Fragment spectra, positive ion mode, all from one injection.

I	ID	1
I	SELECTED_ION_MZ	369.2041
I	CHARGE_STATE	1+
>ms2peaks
69.071 , 74 (C5H9+)
70.888 , 63
70.903 , 62
131.855 , 83
139.016 , 819
196.913 , 98
249.129 , 89 (C18H17O+ loss of C3H13NaO3)
249.309 , 67
325.660 , 70
369.204 , 999 (C21H30NaO4+ (precursor))
END
Ion formula probably C21H30NaO4+. (p = 0.70). Retention time: 2.7 min.

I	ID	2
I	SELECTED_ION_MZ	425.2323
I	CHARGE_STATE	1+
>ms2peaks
133.102 , 96 (C10H13+)
135.117 , 145 (C10H15+)
149.133 , 96 (C11H17+)
189.165 , 105 (C14H21+)
201.055 , 999 (C12H9O3+)
207.175 , 112 (C14H23O+)
217.050 , 99
249.098 , 81
381.801 , 92
425.238 , 151 (C26H33O5+ (precursor))
END
Ion formula probably C26H33O5+. (p = 0.57). Retention time: 3.3 min.

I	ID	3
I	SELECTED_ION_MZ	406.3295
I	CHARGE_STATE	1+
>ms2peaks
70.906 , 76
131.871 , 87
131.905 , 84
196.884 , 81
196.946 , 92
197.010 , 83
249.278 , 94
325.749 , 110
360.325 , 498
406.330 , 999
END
Ion formula probably C23H45NNaO3+. Another ion of the same compound would help confirm this. Retention time: 3.6 min.

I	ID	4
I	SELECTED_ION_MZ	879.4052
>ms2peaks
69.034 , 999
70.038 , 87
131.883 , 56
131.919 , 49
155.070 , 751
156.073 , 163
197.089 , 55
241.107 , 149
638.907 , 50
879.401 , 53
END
Likely formula C40H60O20 ([M+NH4]+, ion C40H64NO20+). What was isolated is the M+1 isotope of that ion. (p = 0.77). Retention time: 2.3 min.

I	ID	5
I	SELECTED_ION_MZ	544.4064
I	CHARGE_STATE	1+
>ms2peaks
57.071 , 211 (C4H9+)
71.086 , 336 (C5H11+)
89.060 , 999 (C4H9O2+)
133.086 , 640 (C6H13O3+)
157.159 , 101 (C10H21O+)
177.112 , 284 (C8H17O4+)
201.185 , 186 (C12H25O2+)
245.210 , 97
527.379 , 466
544.406 , 520 (C26H58NO10+ (precursor))
END
Tentatively CCCCCCCCOCCOCCOCCOCCOCCOCCOCCOCCOCCO (C26H54O10, [M+NH4]+). (p = 0.62). Retention time: 3.1 min.
Chance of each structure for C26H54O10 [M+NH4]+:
- CCCCCCCCOCCOCCOCCOCCOCCOCCOCCOCCOCCO (62%)
- CCCCC(CC)COCCOCCOCCOCCOCCOCCOCCOCCOCCO (4%)
- none of these (34%)

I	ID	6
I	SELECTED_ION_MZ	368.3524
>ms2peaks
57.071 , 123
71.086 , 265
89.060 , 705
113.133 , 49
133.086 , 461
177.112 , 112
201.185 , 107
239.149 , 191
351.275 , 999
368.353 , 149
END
Ion formula probably C23H46NO2+. Much of the strong signal is not assigned to this ion. Retention time: 3.1 min.

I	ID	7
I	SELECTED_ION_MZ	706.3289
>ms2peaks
69.034 , 999 (C4H5O+)
155.070 , 719 (C8H11O3+)
241.107 , 147 (C12H17O5+)
259.119 , 45 (C12H19O6+)
327.144 , 74 (C16H23O7+)
345.155 , 67
431.191 , 40
706.328 , 31 (C32H52NO16+ (precursor))
END
Tentatively CC1CC(=O)OC(C)CC(=O)OC(C)CC(=O)OC(C)CC(=O)OC(C)CC(=O)OC(C)CC(=O)OC(C)CC(=O)OC(C)CC(=O)O1 (C32H48O16, [M+NH4]+). (p = 0.68). Retention time: 2.3 min.
Chance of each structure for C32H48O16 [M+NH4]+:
- CC1CC(=O)OC(C)CC(=O)OC(C)CC(=O)OC(C)CC(=O)OC(C)CC(=O)OC(C)CC(=O)OC(C)CC(=O)OC(C)CC(=O)O1 (68%)
- none of these (32%)

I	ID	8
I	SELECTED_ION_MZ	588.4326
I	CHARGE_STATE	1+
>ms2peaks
57.071 , 146 (C4H9+ from *CCCC)
71.086 , 207 (C5H11+ from *CCCCC)
89.060 , 999 (C4H9O2+ from *CCOCCO)
133.086 , 625 (C6H13O3+ from *CCOCCOCCO)
157.159 , 96 (C10H21O+ from *CCOCCCCCCCC)
177.113 , 234 (C8H17O4+ from *CCOCCOCCOCCO)
201.186 , 174 (C12H25O2+ from *CCOCCOCCCCCCCC)
443.021 , 93
571.409 , 224 (C28H59O11+ loss of NH3)
588.434 , 490 (C28H62NO11+ (precursor))
END
Likely CCCCCCCCOCCOCCOCCOCCOCCOCCOCCOCCOCCOCCO (C28H58O11, [M+NH4]+). (p = 0.70). Retention time: 3.1 min.
Chance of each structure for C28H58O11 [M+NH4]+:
- CCCCCCCCOCCOCCOCCOCCOCCOCCOCCOCCOCCOCCO (70%)
- none of these (30%)

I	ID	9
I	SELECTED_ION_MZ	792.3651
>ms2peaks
69.034 , 999 (C4H5O+)
155.070 , 827 (C8H11O3+)
241.107 , 165 (C12H17O5+)
259.118 , 43
327.144 , 102
345.154 , 52
413.182 , 41 (C20H29O9+)
431.190 , 41
792.359 , 34 (C36H58NO18+ (precursor))
END
Likely formula C36H54O18 ([M+NH4]+, ion C36H58NO18+). (p = 0.84). Retention time: 2.3 min.
Chance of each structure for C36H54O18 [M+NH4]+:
- CC1CC(=O)OC(C)CC(=O)OC(C)CC(=O)OC(C)CC(=O)OC(C)CC(=O)OC(C)CC(=O)OC(C)CC(=O)OC(C)CC(=O)OC(C)CC(=O)O1 (in silico) (14%)
- none of these (86%)

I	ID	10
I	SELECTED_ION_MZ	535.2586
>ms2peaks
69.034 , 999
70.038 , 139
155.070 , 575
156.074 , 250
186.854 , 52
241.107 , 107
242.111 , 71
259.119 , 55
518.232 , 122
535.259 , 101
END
Likely formula C24H36O12 ([M+NH4]+, ion C24H40NO12+). What was isolated is the M+1 isotope of that ion. (p = 0.84). Retention time: 2.4 min.

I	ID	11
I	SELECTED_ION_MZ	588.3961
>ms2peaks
69.034 , 999 (C4H5O+)
89.060 , 123 (C4H9O2+)
131.873 , 70
133.086 , 162 (C6H13O3+)
155.071 , 159 (C8H11O3+)
171.138 , 612 (C10H19O2+)
196.956 , 68
442.766 , 69
443.228 , 95
571.369 , 152
END
Ion formula probably C27H58NO12+. (p = 0.88). Retention time: 2.5 min.
Chance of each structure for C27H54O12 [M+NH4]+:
- CCCCCCCC(=O)OCCOCCOCCOCCOCCOCCOCCOCCOCC(O)CO (6%)
- CCCCCCCC(=O)OCCOCCOCCOCCOCC(O)COCCOCCOCCOCCO (5%)
- none of these (89%)

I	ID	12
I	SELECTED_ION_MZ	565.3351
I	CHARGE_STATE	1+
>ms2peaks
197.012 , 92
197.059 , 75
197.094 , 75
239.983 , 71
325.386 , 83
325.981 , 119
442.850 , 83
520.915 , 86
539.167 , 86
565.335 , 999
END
The ion is C26H54KO10+. Another ion of the same compound would help confirm this. Retention time: 3.1 min.

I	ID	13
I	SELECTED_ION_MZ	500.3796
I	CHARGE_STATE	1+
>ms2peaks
57.071 , 203 (C4H9+)
71.086 , 347 (C5H11+)
89.060 , 999 (C4H9O2+)
133.086 , 602 (C6H13O3+)
177.112 , 238 (C8H17O4+)
201.185 , 147 (C12H25O2+)
245.211 , 113
371.227 , 90
483.353 , 585
500.380 , 418 (C24H54NO9+ (precursor))
END
Tentatively CCCCCCCCOCCOCCOCCOCCOCCOCCOCCOCCO (C24H50O9, [M+NH4]+). (p = 0.64). Retention time: 3.1 min.
Chance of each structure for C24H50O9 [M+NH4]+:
- CCCCCCCCOCCOCCOCCOCCOCCOCCOCCOCCO (64%)
- none of these (36%)

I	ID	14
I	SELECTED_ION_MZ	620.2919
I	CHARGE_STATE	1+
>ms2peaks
69.034 , 999 (C4H5O+)
155.070 , 855 (C8H11O3+)
173.081 , 50 (C8H13O4+)
241.107 , 156
259.118 , 70 (C12H19O6+)
327.144 , 68
345.155 , 80
431.192 , 44 (C20H31O10+ loss of C8H15NO4)
603.267 , 51 (C28H43O14+ loss of NH3)
620.292 , 84 (C28H46NO14+ (precursor))
END
Tentatively CC1CC(=O)OC(C)CC(=O)OC(C)CC(=O)OC(C)CC(=O)OC(C)CC(=O)OC(C)CC(=O)OC(C)CC(=O)O1 (C28H42O14, [M+NH4]+). (p = 0.62). Retention time: 2.3 min.
Chance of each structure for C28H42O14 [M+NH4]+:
- CC1CC(=O)OC(C)CC(=O)OC(C)CC(=O)OC(C)CC(=O)OC(C)CC(=O)OC(C)CC(=O)OC(C)CC(=O)O1 (62%)
- none of these (38%)

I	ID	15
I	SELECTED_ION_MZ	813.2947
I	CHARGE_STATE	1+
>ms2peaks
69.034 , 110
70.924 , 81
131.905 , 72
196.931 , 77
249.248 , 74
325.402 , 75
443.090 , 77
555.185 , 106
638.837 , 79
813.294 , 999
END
Ion formula probably C36H54KO18+. Another ion of the same compound would help confirm this. Retention time: 2.4 min.

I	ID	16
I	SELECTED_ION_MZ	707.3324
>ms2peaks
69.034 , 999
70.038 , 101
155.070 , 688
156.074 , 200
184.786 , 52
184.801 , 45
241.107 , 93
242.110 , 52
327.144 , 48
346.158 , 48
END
Tentatively CC1CC(=O)OC(C)CC(=O)OC(C)CC(=O)OC(C)CC(=O)OC(C)CC(=O)OC(C)CC(=O)OC(C)CC(=O)OC(C)CC(=O)O1 (C32H48O16, [M+NH4]+). What was isolated is the M+1 isotope of that ion. (p = 0.62). Retention time: 2.3 min.

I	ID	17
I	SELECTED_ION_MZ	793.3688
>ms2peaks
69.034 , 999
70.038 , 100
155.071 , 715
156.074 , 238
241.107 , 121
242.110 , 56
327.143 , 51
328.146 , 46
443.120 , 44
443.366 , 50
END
Likely formula C36H54O18 ([M+NH4]+, ion C36H58NO18+). What was isolated is the M+1 isotope of that ion. (p = 0.79). Retention time: 2.3 min.

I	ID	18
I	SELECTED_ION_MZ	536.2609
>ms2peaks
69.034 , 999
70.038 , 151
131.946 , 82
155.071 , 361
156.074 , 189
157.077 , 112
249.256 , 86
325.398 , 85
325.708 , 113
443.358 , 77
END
Fragments with one fitting formula: 157.077 C10H9N2+, 155.071 C8H11O3+. No confident formula. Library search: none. Retention time: 2.4 min.

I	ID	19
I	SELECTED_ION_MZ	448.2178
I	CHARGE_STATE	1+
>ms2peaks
69.034 , 999 (C4H5O+)
87.045 , 51 (C4H7O2+)
155.070 , 816 (C8H11O3+)
173.081 , 87 (C8H13O4+)
241.107 , 149
259.118 , 98
327.143 , 35
345.155 , 105
431.192 , 239
448.217 , 78 (C20H34NO10+ (precursor))
END
Tentatively CC1CC(=O)OC(C)CC(=O)OC(C)CC(=O)OC(C)CC(=O)OC(C)CC(=O)O1 (C20H30O10, [M+NH4]+). (p = 0.52). Retention time: 2.3 min.
Chance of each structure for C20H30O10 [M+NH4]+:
- CC1CC(=O)OC(C)CC(=O)OC(C)CC(=O)OC(C)CC(=O)OC(C)CC(=O)O1 (52%)
- none of these (48%)

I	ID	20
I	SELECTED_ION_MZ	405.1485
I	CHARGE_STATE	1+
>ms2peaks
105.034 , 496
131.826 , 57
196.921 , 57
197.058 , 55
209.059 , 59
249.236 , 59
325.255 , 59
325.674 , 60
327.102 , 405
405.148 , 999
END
Neutral losses: C6H6 to 327.102. Formula candidates: C22H22N4O2P+, score 0.08. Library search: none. Retention time: 3.0 min.

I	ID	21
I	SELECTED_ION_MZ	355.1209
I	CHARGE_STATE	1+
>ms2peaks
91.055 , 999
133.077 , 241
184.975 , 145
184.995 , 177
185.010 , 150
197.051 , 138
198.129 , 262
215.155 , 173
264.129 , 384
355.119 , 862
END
Fragments with one fitting formula: 133.077 C8H9N2+, 91.055 C7H7+. No confident formula. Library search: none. Retention time: 2.7 min.

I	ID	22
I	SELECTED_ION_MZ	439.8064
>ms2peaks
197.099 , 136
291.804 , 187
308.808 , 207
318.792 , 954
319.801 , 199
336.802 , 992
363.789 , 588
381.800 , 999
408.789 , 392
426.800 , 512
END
Reads as inorganic or metal-containing ion. (p = 0.80). Retention time: 2.8 min.

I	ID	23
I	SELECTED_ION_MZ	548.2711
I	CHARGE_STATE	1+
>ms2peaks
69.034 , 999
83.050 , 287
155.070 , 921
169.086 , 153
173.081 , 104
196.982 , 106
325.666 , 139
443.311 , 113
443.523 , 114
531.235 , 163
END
Fragments with one fitting formula: 83.050 C5H7O+, 69.034 C4H5O+. No confident formula. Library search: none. Retention time: 2.4 min.

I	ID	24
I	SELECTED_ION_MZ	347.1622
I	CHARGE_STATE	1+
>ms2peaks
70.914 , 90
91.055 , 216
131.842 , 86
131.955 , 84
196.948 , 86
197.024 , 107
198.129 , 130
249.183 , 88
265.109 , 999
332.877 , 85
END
Fragments with one fitting formula: 91.055 C7H7+. No confident formula. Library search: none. Retention time: 3.1 min.

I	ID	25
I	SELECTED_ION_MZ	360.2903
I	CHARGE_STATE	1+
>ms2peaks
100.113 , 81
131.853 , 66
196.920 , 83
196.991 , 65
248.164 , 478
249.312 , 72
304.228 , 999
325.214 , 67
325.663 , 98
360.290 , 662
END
Neutral losses: C4H8 to 304.228. Fragments with one fitting formula: 100.113 C6H14N+. No confident formula. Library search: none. Retention time: 3.6 min.

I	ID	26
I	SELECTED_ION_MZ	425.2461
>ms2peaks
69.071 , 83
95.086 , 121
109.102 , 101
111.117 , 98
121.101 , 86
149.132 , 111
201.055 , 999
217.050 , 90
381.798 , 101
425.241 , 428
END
Fragments with one fitting formula: 111.117 C8H15+, 109.102 C8H13+, 95.086 C7H11+. No confident formula. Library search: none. Retention time: 3.2 min.

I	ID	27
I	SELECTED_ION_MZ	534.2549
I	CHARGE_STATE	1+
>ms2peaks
69.034 , 999 (C4H5O+)
155.070 , 829 (C8H11O3+)
173.081 , 66 (C8H13O4+)
241.107 , 160
259.118 , 99
327.144 , 54
345.155 , 90
431.191 , 49
517.229 , 125
534.255 , 88 (C24H40NO12+ (precursor))
END
Tentatively CC1CC(=O)OC(C)CC(=O)OC(C)CC(=O)OC(C)CC(=O)OC(C)CC(=O)OC(C)CC(=O)O1 (C24H36O12, [M+NH4]+). (p = 0.53). Retention time: 2.3 min.
Chance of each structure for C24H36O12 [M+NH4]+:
- CC1CC(=O)OC(C)CC(=O)OC(C)CC(=O)OC(C)CC(=O)OC(C)CC(=O)OC(C)CC(=O)O1 (53%)
- none of these (47%)

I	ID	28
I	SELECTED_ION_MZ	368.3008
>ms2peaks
57.071 , 156 (C4H9+)
69.071 , 68 (C5H9+)
71.086 , 256 (C5H11+)
89.060 , 762 (C4H9O2+)
133.086 , 453 (C6H13O3+)
177.112 , 100 (C8H17O4+ loss of C10H25NO2)
201.185 , 96 (C12H25O2+ loss of C6H17NO4)
239.149 , 114
325.783 , 70
351.275 , 999
END
Likely formula C18H38O6 ([M+NH4]+, ion C18H42NO6+). (p = 0.95). Retention time: 2.9 min.
Chance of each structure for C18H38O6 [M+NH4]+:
- 3,6,9,12,15-Pentaoxatricosan-1-ol, CCCCCCCCOCCOCCOCCOCCOCCO (29%)
- CCC(C)CCCCOCCOCCOCCOCCOCCO (11%)
- none of these (60%)

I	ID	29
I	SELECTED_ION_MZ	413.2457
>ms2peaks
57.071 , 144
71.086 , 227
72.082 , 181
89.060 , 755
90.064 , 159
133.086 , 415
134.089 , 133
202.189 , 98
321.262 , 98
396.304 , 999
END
Fragments with one fitting formula: 133.086 C6H13O3+, 89.060 C4H9O2+. No confident formula. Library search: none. Retention time: 3.2 min.

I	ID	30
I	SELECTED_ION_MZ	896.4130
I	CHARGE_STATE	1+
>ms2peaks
69.034 , 843 (C4H5O+)
87.045 , 105 (C4H7O2+)
155.070 , 999 (C8H11O3+)
173.081 , 87
241.108 , 217 (C12H17O5+)
325.656 , 84
345.155 , 285
431.191 , 89
517.228 , 110
638.366 , 87
END
Likely CC(O)CC(=O)OC(C)CC(=O)OC(C)CC(=O)OC(C)CC(=O)OC(C)CC(=O)OC(C)CC(=O)OC(C)CC(=O)OC(C)CC(=O)OC(C)CC(=O)OC(C)CC(=O)O (C40H62O21, [M+NH4]+). (p = 0.70). Retention time: 2.4 min.
Chance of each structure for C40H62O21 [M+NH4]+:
- CC(O)CC(=O)OC(C)CC(=O)OC(C)CC(=O)OC(C)CC(=O)OC(C)CC(=O)OC(C)CC(=O)OC(C)CC(=O)OC(C)CC(=O)OC(C)CC(=O)OC(C)CC(=O)O (70%)
- none of these (30%)

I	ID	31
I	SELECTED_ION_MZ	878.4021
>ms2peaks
69.034 , 999 (C4H5O+)
155.070 , 855 (C8H11O3+)
241.107 , 175
259.118 , 48 (C12H19O6+)
327.144 , 118
345.155 , 54 (C16H25O8+)
431.191 , 30
878.400 , 62 (C40H64NO20+ (precursor))
END
Likely formula C40H60O20 ([M+NH4]+, ion C40H64NO20+). (p = 0.81). Retention time: 2.3 min.
Chance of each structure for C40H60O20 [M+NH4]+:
- CC1CC(=O)OC(C)CC(=O)OC(C)CC(=O)OC(C)CC(=O)OC(C)CC(=O)OC(C)CC(=O)OC(C)CC(=O)OC(C)CC(=O)OC(C)CC(=O)OC(C)CC(=O)O1 (in silico) (20%)
- none of these (80%)

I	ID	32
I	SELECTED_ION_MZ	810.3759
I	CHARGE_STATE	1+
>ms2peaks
69.034 , 999 (C4H5O+)
131.858 , 94
155.071 , 735 (C8H11O3+)
241.108 , 130 (C12H17O5+)
249.064 , 97
259.118 , 206
345.154 , 104 (C26H19N+•)
431.190 , 113 (C30H25NO2+•)
517.227 , 113
638.620 , 133
END
Ion formula probably C36H60NO19+. Another ion of the same compound would help confirm this. (p = 0.70). Retention time: 2.4 min.

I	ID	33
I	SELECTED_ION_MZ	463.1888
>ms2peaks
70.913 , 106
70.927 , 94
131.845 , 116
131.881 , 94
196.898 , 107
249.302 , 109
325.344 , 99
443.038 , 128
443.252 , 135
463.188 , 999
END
Ion formula probably C26H32KO5+. Another ion of the same compound would help confirm this. Retention time: 3.5 min.

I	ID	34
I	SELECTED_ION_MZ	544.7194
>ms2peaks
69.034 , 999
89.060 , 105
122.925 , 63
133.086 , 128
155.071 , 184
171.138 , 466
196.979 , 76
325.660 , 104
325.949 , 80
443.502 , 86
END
Fragments with one fitting formula: 155.071 C8H11O3+, 89.060 C4H9O2+. No confident formula. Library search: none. Retention time: 2.5 min.

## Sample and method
Organism or sample type: Halapricum desulfurican
MS platform: Q Exactive
Sample: strain: HSR12-1; material: archaeal cells, intact polar lipids
Study: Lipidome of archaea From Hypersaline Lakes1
Tags: hypersaline lakes, lipids, archaea, sulfur-respiring haloarchaea
Repository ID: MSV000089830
